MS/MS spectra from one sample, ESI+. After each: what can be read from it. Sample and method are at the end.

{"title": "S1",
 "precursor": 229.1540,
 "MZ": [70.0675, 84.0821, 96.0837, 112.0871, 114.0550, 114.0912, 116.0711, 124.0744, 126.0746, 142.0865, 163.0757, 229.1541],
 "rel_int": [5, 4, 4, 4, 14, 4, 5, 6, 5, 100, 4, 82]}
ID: Tentatively Tmap, CC(C(=O)N1CCCC1C(=O)[O-])[N+](C)(C)C (C11H21N2O3, [M]+). Estimated probability 0.67. RT = 22 s.
Ranked candidates: Tmap, CC(C(=O)N1CCCC1C(=O)[O-])[N+](C)(C)C as [M]+, p=0.67; C[N+](C)(C)CCC(=O)N1CCCC1C(=O)O as [M]+ (in silico), p=0.03; not listed, p=0.30
Peak formulas, by exact mass: m/z 229.1541 C11H21N2O3+ precursor; m/z 142.0865 C7H12NO2+ (loss of C4H9NO); m/z 124.0744 C7H10NO+; m/z 116.0711 C5H10NO2+; m/z 114.0912 C6H12NO+; m/z 114.0550 C5H8NO2+

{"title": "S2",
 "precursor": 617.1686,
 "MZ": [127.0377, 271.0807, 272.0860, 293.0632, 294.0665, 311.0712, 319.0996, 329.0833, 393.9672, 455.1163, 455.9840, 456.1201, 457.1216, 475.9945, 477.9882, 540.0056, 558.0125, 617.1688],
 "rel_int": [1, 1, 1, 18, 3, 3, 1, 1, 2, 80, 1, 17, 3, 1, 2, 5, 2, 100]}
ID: Best ion formula, uncertain: C24H34NaO17+. Estimated probability 0.61. RT = 28 s.
Peak formulas, by exact mass: m/z 617.1688 C24H34NaO17+ precursor; m/z 293.0632 C12H14NaO7+

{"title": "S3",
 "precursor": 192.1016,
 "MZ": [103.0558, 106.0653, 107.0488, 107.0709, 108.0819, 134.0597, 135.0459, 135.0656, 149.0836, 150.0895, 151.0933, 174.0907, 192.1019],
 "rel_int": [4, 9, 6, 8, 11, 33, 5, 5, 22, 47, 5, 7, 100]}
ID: Best ion formula, uncertain: C11H14NO2+. This spectrum alone may not be enough to confirm it. RT = 163 s

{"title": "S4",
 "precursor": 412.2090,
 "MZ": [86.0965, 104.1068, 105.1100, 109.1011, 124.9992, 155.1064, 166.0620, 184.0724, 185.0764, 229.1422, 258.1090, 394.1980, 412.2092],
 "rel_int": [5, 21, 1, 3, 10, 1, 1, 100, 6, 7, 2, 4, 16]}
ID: A weak lead: LPC 9:1;O, C17H34NO8P, [M+H]+. Estimated probability 0.51. RT = 210 s.
Peak formulas, by exact mass: m/z 412.2092 C17H35NO8P+ precursor; m/z 394.1980 C17H33NO7P+ (loss of H2O); m/z 229.1422 C12H21O4+; m/z 184.0724 C5H15NO4P+; m/z 124.9992 C2H6O4P+; m/z 104.1068 C5H14NO+; m/z 86.0965 C5H12N+

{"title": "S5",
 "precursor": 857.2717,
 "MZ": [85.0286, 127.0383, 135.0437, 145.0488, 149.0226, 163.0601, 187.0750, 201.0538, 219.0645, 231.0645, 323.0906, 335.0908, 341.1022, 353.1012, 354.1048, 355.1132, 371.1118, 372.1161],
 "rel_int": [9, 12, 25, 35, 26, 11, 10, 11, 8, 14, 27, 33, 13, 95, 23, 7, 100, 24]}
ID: [M+H]+ of C38H48O22; a weak lead is O=C(c1ccc2c(c1)OCO2)C1COC(c2ccc3c(c2)OCO3)C1COC1OC(CO)C(OC2OC(CO)C(OC3OC(CO)C(O)C(O)C3O)C(O)C2O)C(O)C1O or something close to it. Estimated probability 0.52. RT = 241 s.
Peak formulas, by exact mass: m/z 371.1118 C20H19O7+; m/z 355.1132 C27H15O+; m/z 353.1012 C20H17O6+; m/z 341.1022 C19H17O6+; m/z 335.0908 C20H15O5+; m/z 323.0906 C19H15O5+; m/z 231.0645 C13H11O4+; m/z 219.0645 C12H11O4+; m/z 201.0538 C12H9O3+; m/z 187.0750 C12H11O2+; m/z 163.0601 C6H11O5+; m/z 149.0226 C8H5O3+; m/z 145.0488 C6H9O4+; m/z 135.0437 C8H7O2+; m/z 127.0383 C6H7O3+; m/z 85.0286 C4H5O2+

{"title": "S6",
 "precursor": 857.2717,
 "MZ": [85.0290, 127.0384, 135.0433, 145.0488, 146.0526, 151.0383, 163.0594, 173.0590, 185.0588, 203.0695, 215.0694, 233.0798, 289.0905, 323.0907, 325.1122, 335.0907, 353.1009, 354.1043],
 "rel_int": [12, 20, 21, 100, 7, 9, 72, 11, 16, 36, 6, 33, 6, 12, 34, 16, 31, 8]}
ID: [M+H]+ of C38H48O22; a weak lead is OCC1OC(OCC2OC(Oc3cc4c(cc3C3OCC5C(c6ccc7c(c6)OCO7)OCC35)OCO4)C(OC3OC(CO)C(O)C(O)C3O)C(O)C2O)C(O)C(O)C1O or something close to it. Estimated probability 0.52. RT = 248 s.
Ranked candidates for C38H48O22 [M+H]+: OCC1OC(OCC2OC(Oc3cc4c(cc3C3OCC5C(c6ccc7c(c6)OCO7)OCC35)OCO4)C(OC3OC(CO)C(O)C(O)C3O)C(O)C2O)C(O)C(O)C1O, p=0.27; OCC1OC(OCC2OC(Oc3cc4c(cc3C3OCC5C(c6ccc7c(c6)OCO7)OCC35)OCO4)C(O)C(OC3OC(CO)C(O)C(O)C3O)C2O)C(O)C(O)C1O, p=0.12; OCC1OC(OCC2OC(OCC3OC(Oc4cc5c(cc4C4OCC6C(c7ccc8c(c7)OCO8)OCC46)OCO5)C(O)C(O)C3O)C(O)C(O)C2O)C(O)C(O)C1O, p=0.07; not listed, p=0.54
Peak formulas, by exact mass: m/z 353.1009 C20H17O6+; m/z 335.0907 C20H15O5+; m/z 325.1122 C12H21O10+; m/z 323.0907 C19H15O5+; m/z 289.0905 C12H17O8+; m/z 233.0798 C13H13O4+; m/z 215.0694 C13H11O3+; m/z 203.0695 C12H11O3+; m/z 185.0588 C12H9O2+; m/z 173.0590 C11H9O2+; m/z 163.0594 C6H11O5+; m/z 151.0383 C8H7O3+; m/z 145.0488 C6H9O4+; m/z 135.0433 C8H7O2+; m/z 127.0384 C6H7O3+; m/z 85.0290 C4H5O2+

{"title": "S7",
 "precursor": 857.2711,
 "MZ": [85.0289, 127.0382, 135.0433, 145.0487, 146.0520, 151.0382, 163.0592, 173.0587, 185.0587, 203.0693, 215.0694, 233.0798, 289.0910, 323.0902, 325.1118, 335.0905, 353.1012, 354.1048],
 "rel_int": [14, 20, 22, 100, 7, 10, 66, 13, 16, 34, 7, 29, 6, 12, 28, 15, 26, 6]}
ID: [M+H]+ of C38H48O22; a weak lead is OCC1OC(OCC2OC(Oc3cc4c(cc3C3OCC5C(c6ccc7c(c6)OCO7)OCC35)OCO4)C(OC3OC(CO)C(O)C(O)C3O)C(O)C2O)C(O)C(O)C1O or something close to it. Estimated probability 0.52. RT = 249 s.
Ranked candidates for C38H48O22 [M+H]+: OCC1OC(OCC2OC(Oc3cc4c(cc3C3OCC5C(c6ccc7c(c6)OCO7)OCC35)OCO4)C(OC3OC(CO)C(O)C(O)C3O)C(O)C2O)C(O)C(O)C1O, p=0.27; OCC1OC(OCC2OC(Oc3cc4c(cc3C3OCC5C(c6ccc7c(c6)OCO7)OCC35)OCO4)C(O)C(OC3OC(CO)C(O)C(O)C3O)C2O)C(O)C(O)C1O, p=0.12; OCC1OC(OCC2OC(OCC3OC(Oc4cc5c(cc4C4OCC6C(c7ccc8c(c7)OCO8)OCC46)OCO5)C(O)C(O)C3O)C(O)C(O)C2O)C(O)C(O)C1O, p=0.07; not listed, p=0.54
Peak formulas, by exact mass: m/z 353.1012 C20H17O6+; m/z 335.0905 C20H15O5+; m/z 325.1118 C12H21O10+; m/z 323.0902 C19H15O5+; m/z 289.0910 C12H17O8+; m/z 233.0798 C13H13O4+; m/z 215.0694 C13H11O3+; m/z 203.0693 C12H11O3+; m/z 185.0587 C12H9O2+; m/z 173.0587 C11H9O2+; m/z 163.0592 C6H11O5+; m/z 151.0382 C8H7O3+; m/z 145.0487 C6H9O4+; m/z 135.0433 C8H7O2+; m/z 127.0382 C6H7O3+; m/z 85.0289 C4H5O2+

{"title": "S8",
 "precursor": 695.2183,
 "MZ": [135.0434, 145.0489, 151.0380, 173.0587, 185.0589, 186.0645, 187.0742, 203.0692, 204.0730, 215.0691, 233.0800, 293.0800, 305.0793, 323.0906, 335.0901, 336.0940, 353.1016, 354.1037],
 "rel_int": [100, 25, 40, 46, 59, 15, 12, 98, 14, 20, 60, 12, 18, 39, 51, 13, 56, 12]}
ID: [M+H]+ of C32H38O17; a weak lead is OCC1OC(OC2C(O)C(CO)OC(Oc3cc4c(cc3C3OCC5C(c6ccc7c(c6)OCO7)OCC35)OCO4)C2O)C(O)C(O)C1O or something close to it. Class: Lignan glycosides. Estimated probability 0.52. RT = 250 s.
Ranked candidates for C32H38O17 [M+H]+: Neocuscutoside C, OCC1OC(OCC2OC(Oc3cc4c(cc3C3OCC5C(c6ccc7c(c6)OCO7)OCC35)OCO4)C(O)C(O)C2O)C(O)C(O)C1O, p=0.20; Sesaminol glucosyl-(1->2)-glucoside, OCC1OC(OC2C(Oc3cc4c(cc3C3OCC5C(c6ccc7c(c6)OCO7)OCC35)OCO4)OC(CO)C(O)C2O)C(O)C(O)C1O, p=0.16; OCC1OC(OC2C(CO)OC(Oc3cc4c(cc3C3OCC5C(c6ccc7c(c6)OCO7)OCC35)OCO4)C(O)C2O)C(O)C(O)C1O, p=0.07; OCC1OC(OC2C(O)C(CO)OC(Oc3cc4c(cc3C3OCC5C(c6ccc7c(c6)OCO7)OCC35)OCO4)C2O)C(O)C(O)C1O, p=0.04; not listed, p=0.53
Peak formulas, by exact mass: m/z 353.1016 C20H17O6+; m/z 335.0901 C20H15O5+; m/z 323.0906 C19H15O5+; m/z 305.0793 C19H13O4+; m/z 293.0800 C18H13O4+; m/z 233.0800 C13H13O4+; m/z 215.0691 C13H11O3+; m/z 203.0692 C12H11O3+; m/z 187.0742 C12H11O2+; m/z 185.0589 C12H9O2+; m/z 173.0587 C11H9O2+; m/z 151.0380 C8H7O3+; m/z 145.0489 C6H9O4+; m/z 135.0434 C8H7O2+

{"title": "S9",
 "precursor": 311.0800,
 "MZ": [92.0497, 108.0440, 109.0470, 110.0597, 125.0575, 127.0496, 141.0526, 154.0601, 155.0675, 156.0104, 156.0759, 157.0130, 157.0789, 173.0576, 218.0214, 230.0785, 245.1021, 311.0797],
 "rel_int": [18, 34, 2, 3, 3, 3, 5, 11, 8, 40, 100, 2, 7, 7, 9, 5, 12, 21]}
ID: [M+H]+ of C12H14N4O4S, probably Sulfadimethoxine, COc1cc(NS(=O)(=O)c2ccc(N)cc2)nc(OC)n1. Class: Benzene and substituted derivatives. Estimated probability 0.79. RT = 261 s.
Ranked candidates for C12H14N4O4S [M+H]+: Sulfadimethoxine, COc1cc(NS(=O)(=O)c2ccc(N)cc2)nc(OC)n1, p=0.79; sulphamoprine, COc1cc(OC)nc(NS(=O)(=O)c2ccc(N)cc2)n1, p=0.09; Sulfadoxine, COc1ncnc(NS(=O)(=O)c2ccc(N)cc2)c1OC, p=0.05; not listed, p=0.07
Peak formulas, by exact mass: m/z 311.0797 C12H15N4O4S+ precursor; m/z 245.1021 C12H13N4O2+ (loss of H2O2S); m/z 218.0214 C6H8N3O4S+ from *S(=O)(=O)Nc1cc(OC)nc(OC)n1; m/z 156.0759 C6H10N3O2+ from *Nc1cc(OC)nc(OC)n1; m/z 156.0104 C6H6NO2S+ from *S(=O)(=O)c1ccc(N)cc1; m/z 154.0601 C6H8N3O2+ from *Nc1cc(OC)nc(OC)n1; m/z 108.0440 C6H6NO+; m/z 92.0497 C6H6N+ from *c1ccc(N)cc1

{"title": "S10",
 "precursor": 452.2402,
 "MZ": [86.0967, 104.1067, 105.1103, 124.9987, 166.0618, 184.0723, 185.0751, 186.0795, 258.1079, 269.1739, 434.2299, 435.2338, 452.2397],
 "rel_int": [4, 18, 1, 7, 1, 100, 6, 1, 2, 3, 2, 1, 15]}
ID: A weak lead: LPC 12:2;O, C20H38NO8P, [M+H]+. Estimated probability 0.80. RT = 261 s.
Peak formulas, by exact mass: m/z 452.2397 C20H39NO8P+ precursor; m/z 184.0723 C5H15NO4P+; m/z 124.9987 C2H6O4P+; m/z 104.1067 C5H14NO+

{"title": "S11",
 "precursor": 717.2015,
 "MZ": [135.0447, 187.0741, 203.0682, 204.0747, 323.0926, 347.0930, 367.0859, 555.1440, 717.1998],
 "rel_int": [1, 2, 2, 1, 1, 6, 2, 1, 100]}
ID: Likely formula C32H38O17 ([M+Na]+, ion C32H38NaO17+). This scan alone may not settle the call. Estimated probability 0.82. RT = 265 s.
Ranked candidates for C32H38O17 [M+Na]+: Sesaminol glucosyl-(1->2)-glucoside, OCC1OC(OC2C(Oc3cc4c(cc3C3OCC5C(c6ccc7c(c6)OCO7)OCC35)OCO4)OC(CO)C(O)C2O)C(O)C(O)C1O, p=0.17; Neocuscutoside C, OCC1OC(OCC2OC(Oc3cc4c(cc3C3OCC5C(c6ccc7c(c6)OCO7)OCC35)OCO4)C(O)C(O)C2O)C(O)C(O)C1O, p=0.04; OCC1OC(OC2C(CO)OC(Oc3cc4c(cc3C3OCC5C(c6ccc7c(c6)OCO7)OCC35)OCO4)C(O)C2O)C(O)C(O)C1O, p=0.04; OCC1OC(OC2C(O)C(CO)OC(Oc3cc4c(cc3C3OCC5C(c6ccc7c(c6)OCO7)OCC35)OCO4)C2O)C(O)C(O)C1O, p=0.03; not listed, p=0.72
Peak formulas, by exact mass: m/z 717.1998 C32H38NaO17+ precursor; m/z 555.1440 C26H28NaO12+; m/z 347.0930 C12H20NaO10+; m/z 204.0747 C10H13NaO3+•; m/z 203.0682 C10H12NaO3+; m/z 187.0741 C12H11O2+; m/z 135.0447 C8H7O2+

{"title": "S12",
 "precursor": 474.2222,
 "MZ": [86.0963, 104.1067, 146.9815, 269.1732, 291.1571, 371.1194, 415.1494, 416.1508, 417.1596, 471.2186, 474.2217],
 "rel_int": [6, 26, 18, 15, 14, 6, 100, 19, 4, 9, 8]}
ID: A weak lead: LPC 12:2;O, C20H38NO8P, [M+Na]+. This scan alone may not settle the call. Estimated probability 0.69. RT = 267 s.
Peak formulas, by exact mass: m/z 474.2217 C20H38NNaO8P+ precursor; m/z 415.1494 C17H29NaO8P+ (loss of C3H9N); m/z 146.9815 C2H5NaO4P+; m/z 104.1067 C5H14NO+; m/z 86.0963 C5H12N+

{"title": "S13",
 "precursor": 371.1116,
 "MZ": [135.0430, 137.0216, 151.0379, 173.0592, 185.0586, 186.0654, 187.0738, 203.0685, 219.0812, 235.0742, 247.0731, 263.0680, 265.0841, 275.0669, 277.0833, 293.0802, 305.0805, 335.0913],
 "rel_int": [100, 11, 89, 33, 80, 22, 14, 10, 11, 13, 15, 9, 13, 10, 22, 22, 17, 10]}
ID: [M+H]+ of C20H18O7; a weak lead is Oc1c(C2OCC3C(c4ccc5c(c4)OCO5)OCC23)ccc2c1OCO2 or something close to it. Estimated probability 0.51. RT = 268 s.
Ranked candidates for C20H18O7 [M+H]+: sesamolin, c1cc2c(cc1OC1OCC3C(c4ccc5c(c4)OCO5)OCC13)OCO2, p=0.30; Episesaminol, Oc1cc2c(cc1C1OCC3C(c4ccc5c(c4)OCO5)OCC13)OCO2, p=0.30; Oc1cc(C2OCC3C(c4ccc5c(c4)OCO5)OCC23)cc2c1OCO2, p=0.05; Oc1c(C2OCC3C(c4ccc5c(c4)OCO5)OCC23)ccc2c1OCO2, p=0.05; c1cc2c(cc1C1OCC3C(COC3c3ccc4c(c3)OCO4)O1)OCO2, p=0.05; not listed, p=0.25
Peak formulas, by exact mass: m/z 335.0913 C20H15O5+ (loss of 2 H2O); m/z 305.0805 C19H13O4+ (loss of CH6O3); m/z 293.0802 C18H13O4+ (loss of C2H6O3); m/z 277.0833 C18H13O3+ (loss of C2H6O4); m/z 265.0841 C17H13O3+; m/z 263.0680 C17H11O3+; m/z 247.0731 C17H11O2+; m/z 235.0742 C16H11O2+; m/z 219.0812 C16H11O+; m/z 203.0685 C12H11O3+; m/z 187.0738 C12H11O2+; m/z 185.0586 C12H9O2+; m/z 173.0592 C11H9O2+; m/z 151.0379 C8H7O3+; m/z 135.0430 C8H7O2+

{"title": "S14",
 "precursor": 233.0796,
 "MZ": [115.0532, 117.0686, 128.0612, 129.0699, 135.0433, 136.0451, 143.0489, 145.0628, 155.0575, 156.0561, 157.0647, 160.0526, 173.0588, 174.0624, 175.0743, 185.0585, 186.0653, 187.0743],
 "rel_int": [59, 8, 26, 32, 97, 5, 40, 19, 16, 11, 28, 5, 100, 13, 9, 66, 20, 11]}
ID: Likely formula C13H12O4 ([M+H]+, ion C13H13O4+). Class: Benzodioxoles. Estimated probability 0.76. RT = 268 s.
Ranked candidates: Samin, OC1OCC2C(c3ccc4c(c3)OCO4)OCC12 as [M+H-H2O]+, p=0.08; O=C1CC(C=Cc2ccc3c(c2)OCO3)CO1 as [M+H]+ (in silico), p=0.04; 5-(1,3-benzodioxol-5-yl)-3-methylpenta-2,4-dienoic acid, CC(C=Cc1ccc2c(c1)OCO2)=CC(=O)O as [M+H]+, p=0.04; not listed, p=0.84
Peak formulas, by exact mass: m/z 187.0743 C12H11O2+ (loss of CH2O2); m/z 185.0585 C12H9O2+ (loss of CH4O2); m/z 175.0743 C11H11O2+ (loss of C2H2O2); m/z 173.0588 C11H9O2+ (loss of C2H4O2); m/z 157.0647 C11H9O+ (loss of C2H4O3); m/z 156.0561 C11H8O+•; m/z 143.0489 C10H7O+ (loss of C3H6O3); m/z 135.0433 C8H7O2+ (loss of C5H6O2); m/z 129.0699 C10H9+; m/z 128.0612 C10H8+•; m/z 117.0686 C9H9+; m/z 115.0532 C9H7+

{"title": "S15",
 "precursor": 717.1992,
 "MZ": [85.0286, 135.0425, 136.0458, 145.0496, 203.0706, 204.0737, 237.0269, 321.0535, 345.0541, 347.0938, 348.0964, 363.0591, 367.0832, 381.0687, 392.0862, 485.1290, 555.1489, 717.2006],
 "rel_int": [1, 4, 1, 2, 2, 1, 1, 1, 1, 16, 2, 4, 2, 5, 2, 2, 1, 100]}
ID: [M+Na]+ of C32H38O17; a weak lead is Sesaminol glucosyl-(1->2)-glucoside, OCC1OC(OC2C(Oc3cc4c(cc3C3OCC5C(c6ccc7c(c6)OCO7)OCC35)OCO4)OC(CO)C(O)C2O)C(O)C(O)C1O or something close to it. Class: Lignan glycosides. Estimated probability 0.52. RT = 273 s.
Ranked candidates for C32H38O17 [M+Na]+: Sesaminol glucosyl-(1->2)-glucoside, OCC1OC(OC2C(Oc3cc4c(cc3C3OCC5C(c6ccc7c(c6)OCO7)OCC35)OCO4)OC(CO)C(O)C2O)C(O)C(O)C1O, p=0.20; Neocuscutoside C, OCC1OC(OCC2OC(Oc3cc4c(cc3C3OCC5C(c6ccc7c(c6)OCO7)OCC35)OCO4)C(O)C(O)C2O)C(O)C(O)C1O, p=0.05; OCC1OC(OC2C(CO)OC(Oc3cc4c(cc3C3OCC5C(c6ccc7c(c6)OCO7)OCC35)OCO4)C(O)C2O)C(O)C(O)C1O, p=0.04; OCC1OC(OC2C(O)C(CO)OC(Oc3cc4c(cc3C3OCC5C(c6ccc7c(c6)OCO7)OCC35)OCO4)C2O)C(O)C(O)C1O, p=0.04; not listed, p=0.67
Peak formulas, by exact mass: m/z 717.2006 C32H38NaO17+ precursor; m/z 485.1290 C21H25O13+; m/z 367.0832 C11H20NaO12+; m/z 347.0938 C12H20NaO10+; m/z 203.0706 C12H11O3+; m/z 145.0496 C6H9O4+; m/z 85.0286 C4H5O2+

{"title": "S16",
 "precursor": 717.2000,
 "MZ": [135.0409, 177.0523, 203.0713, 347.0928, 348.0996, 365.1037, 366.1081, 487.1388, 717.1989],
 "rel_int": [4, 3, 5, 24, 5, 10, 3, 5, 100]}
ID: [M+Na]+ of C32H38O17; a weak lead is O=C(c1ccc2c(c1)OCO2)C1COC(c2ccc3c(c2)OCO3)C1COC1OC(CO)C(O)C(O)C1OC1OC(CO)C(O)C(O)C1O or something close to it. Class: Lignan glycosides. Estimated probability 0.52. RT = 274 s.
Ranked candidates for C32H38O17 [M+Na]+: Neocuscutoside C, OCC1OC(OCC2OC(Oc3cc4c(cc3C3OCC5C(c6ccc7c(c6)OCO7)OCC35)OCO4)C(O)C(O)C2O)C(O)C(O)C1O, p=0.11; O=C(c1ccc2c(c1)OCO2)C1COC(c2ccc3c(c2)OCO3)C1COC1OC(CO)C(O)C(O)C1OC1OC(CO)C(O)C(O)C1O, p=0.10; OCC1OC(OC2C(CO)OC(Oc3cc4c(cc3C3OCC5C(c6ccc7c(c6)OCO7)OCC35)OCO4)C(O)C2O)C(O)C(O)C1O, p=0.08; OCC1OC(OC2C(O)C(CO)OC(Oc3cc4c(cc3C3OCC5C(c6ccc7c(c6)OCO7)OCC35)OCO4)C2O)C(O)C(O)C1O, p=0.08; OCC1OC(OCC2OC(OC3OC(c4ccc5c(c4)OCO5)C4COC(c5ccc6c(c5)OCO6)C34)C(O)C(O)C2O)C(O)C(O)C1O (in silico), p=0.06; not listed, p=0.57
Peak formulas, by exact mass: m/z 717.1989 C32H38NaO17+ precursor; m/z 487.1388 C19H28NaO13+; m/z 365.1037 C12H22NaO11+; m/z 177.0523 C8H10NaO3+; m/z 135.0409 C6H8NaO2+

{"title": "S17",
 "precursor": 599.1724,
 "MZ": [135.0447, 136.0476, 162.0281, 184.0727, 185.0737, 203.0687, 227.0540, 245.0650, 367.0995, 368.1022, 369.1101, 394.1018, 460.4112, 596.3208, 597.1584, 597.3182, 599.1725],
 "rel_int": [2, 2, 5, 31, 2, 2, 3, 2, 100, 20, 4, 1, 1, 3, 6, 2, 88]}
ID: Candidate ion formulas, none certain: C28H32NaO13+ (83% of fragment height). Top candidate: [M+Na]+ of C28H32O13. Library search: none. RT = 318 s

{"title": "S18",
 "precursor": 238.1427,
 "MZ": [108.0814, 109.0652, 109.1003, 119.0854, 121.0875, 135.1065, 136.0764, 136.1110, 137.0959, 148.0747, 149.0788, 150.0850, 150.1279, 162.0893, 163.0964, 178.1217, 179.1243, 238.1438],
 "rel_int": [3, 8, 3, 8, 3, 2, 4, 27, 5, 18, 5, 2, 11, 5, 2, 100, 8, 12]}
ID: Likely formula C13H19NO3 ([M+H]+, ion C13H20NO3+). Estimated probability 0.85. RT = 325 s.
Peak formulas, by exact mass: m/z 238.1438 C13H20NO3+ precursor; m/z 178.1217 C11H16NO+ (loss of C2H4O2); m/z 150.1279 C10H16N+ (loss of C3H4O3); m/z 148.0747 C9H10NO+ (loss of C4H10O2); m/z 137.0959 C9H13O+; m/z 136.1110 C9H14N+; m/z 136.0764 C8H10NO+; m/z 119.0854 C9H11+; m/z 109.0652 C7H9O+

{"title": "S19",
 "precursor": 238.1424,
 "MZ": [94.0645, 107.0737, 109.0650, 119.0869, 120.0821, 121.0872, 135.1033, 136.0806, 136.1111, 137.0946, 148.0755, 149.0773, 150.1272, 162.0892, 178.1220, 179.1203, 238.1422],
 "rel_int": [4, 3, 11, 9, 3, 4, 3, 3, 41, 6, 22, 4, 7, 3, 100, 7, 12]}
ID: Likely formula C13H19NO3 ([M+H]+, ion C13H20NO3+). Estimated probability 0.85. RT = 330 s.
Peak formulas, by exact mass: m/z 238.1422 C13H20NO3+ precursor; m/z 178.1220 C11H16NO+ (loss of C2H4O2); m/z 150.1272 C10H16N+ (loss of C3H4O3); m/z 148.0755 C9H10NO+ (loss of C4H10O2); m/z 136.1111 C9H14N+; m/z 109.0650 C7H9O+

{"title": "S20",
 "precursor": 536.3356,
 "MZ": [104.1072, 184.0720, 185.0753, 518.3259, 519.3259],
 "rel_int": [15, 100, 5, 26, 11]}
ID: Likely formula C26H50NO8P ([M+H]+, ion C26H51NO8P+). Class: Glycerophospholipids. Estimated probability 0.80. RT = 347 s.
Peak formulas, by exact mass: m/z 518.3259 C26H49NO7P+ (loss of H2O); m/z 184.0720 C5H15NO4P+; m/z 104.1072 C5H14NO+

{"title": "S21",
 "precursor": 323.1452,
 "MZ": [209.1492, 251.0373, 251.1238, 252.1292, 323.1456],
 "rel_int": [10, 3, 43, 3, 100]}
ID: Likely formula C15H24O6 ([M+Na]+, ion C15H24NaO6+). Estimated probability 0.78. RT = 364 s.
Ranked candidates for C15H24O6 [M+Na]+: 2-[2-(2-prop-2-enoyloxypropoxy)propoxy]propyl prop-2-enoate, C=CC(=O)OCC(C)OCC(C)OCC(C)OC(=O)C=C, p=0.14; C=CC(=O)OC(C)COCC(C)OCC(C)OC(=O)C=C, p=0.04; not listed, p=0.82
Peak formulas, by exact mass: m/z 323.1456 C15H24NaO6+ precursor; m/z 251.1238 C12H20NaO4+ (loss of C3H4O2); m/z 209.1492 C11H22NaO2+

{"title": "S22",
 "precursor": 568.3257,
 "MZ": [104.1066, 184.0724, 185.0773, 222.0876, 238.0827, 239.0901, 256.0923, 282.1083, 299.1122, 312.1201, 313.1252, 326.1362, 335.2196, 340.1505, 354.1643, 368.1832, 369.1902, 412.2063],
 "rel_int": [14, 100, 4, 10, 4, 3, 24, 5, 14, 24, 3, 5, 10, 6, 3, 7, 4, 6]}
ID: A weak lead: PC 18:1;O2, C26H50NO10P, [M+H]+. Estimated probability 0.58. RT = 389 s.
Peak formulas, by exact mass: m/z 412.2063 C17H35NO8P+; m/z 368.1832 C15H31NO7P+; m/z 340.1505 C13H27NO7P+; m/z 326.1362 C12H25NO7P+; m/z 299.1122 C14H19O7+; m/z 282.1083 C10H21NO6P+; m/z 256.0923 C8H19NO6P+; m/z 238.0827 C8H17NO5P+; m/z 222.0876 C8H17NO4P+; m/z 184.0724 C5H15NO4P+; m/z 104.1066 C5H14NO+

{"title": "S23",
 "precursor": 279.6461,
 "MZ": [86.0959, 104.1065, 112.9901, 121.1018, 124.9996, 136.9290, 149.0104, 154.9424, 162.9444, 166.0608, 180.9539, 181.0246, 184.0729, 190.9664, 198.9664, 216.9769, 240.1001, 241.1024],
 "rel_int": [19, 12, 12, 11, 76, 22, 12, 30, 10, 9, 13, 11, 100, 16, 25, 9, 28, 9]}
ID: No formula scored well. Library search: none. RT = 402 s

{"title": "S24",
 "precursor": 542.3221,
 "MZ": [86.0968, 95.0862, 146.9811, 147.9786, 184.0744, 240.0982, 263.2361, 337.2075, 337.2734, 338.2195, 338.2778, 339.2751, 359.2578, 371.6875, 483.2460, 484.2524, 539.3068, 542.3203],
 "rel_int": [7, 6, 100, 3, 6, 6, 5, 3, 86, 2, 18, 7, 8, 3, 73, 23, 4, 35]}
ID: Likely formula C26H50NO7P ([M+Na]+, ion C26H50NNaO7P+). Class: Glycerophospholipids. Estimated probability 0.99. RT = 402 s.
Peak formulas, by exact mass: m/z 542.3203 C26H50NNaO7P+ precursor; m/z 483.2460 C23H41NaO7P+ (loss of C3H9N); m/z 359.2578 C23H35O3+; m/z 337.2734 C21H37O3+; m/z 263.2361 C18H31O+; m/z 184.0744 C12H10NO+; m/z 146.9811 C2H5NaO4P+; m/z 95.0862 C7H11+; m/z 86.0968 C5H12N+

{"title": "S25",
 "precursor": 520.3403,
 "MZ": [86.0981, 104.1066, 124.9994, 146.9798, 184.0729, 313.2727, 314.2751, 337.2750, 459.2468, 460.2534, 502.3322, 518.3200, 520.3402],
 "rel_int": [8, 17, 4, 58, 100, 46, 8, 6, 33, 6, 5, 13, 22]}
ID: A weak lead: LPC 18:2, C26H50NO7P, [M+H]+. Estimated probability 0.54. RT = 413 s.
Peak formulas, by exact mass: m/z 520.3402 C26H51NO7P+ precursor; m/z 313.2727 C19H37O3+; m/z 184.0729 C5H15NO4P+; m/z 104.1066 C5H14NO+

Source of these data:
Source given for the study: food metagenome
Acquired on: maXis
Preparation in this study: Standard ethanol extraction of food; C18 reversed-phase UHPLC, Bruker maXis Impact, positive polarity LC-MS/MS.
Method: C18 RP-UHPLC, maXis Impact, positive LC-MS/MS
Extract: ethanol
Material: Guacamole
Data set: GFOP - Food - Plate13 complex
MassIVE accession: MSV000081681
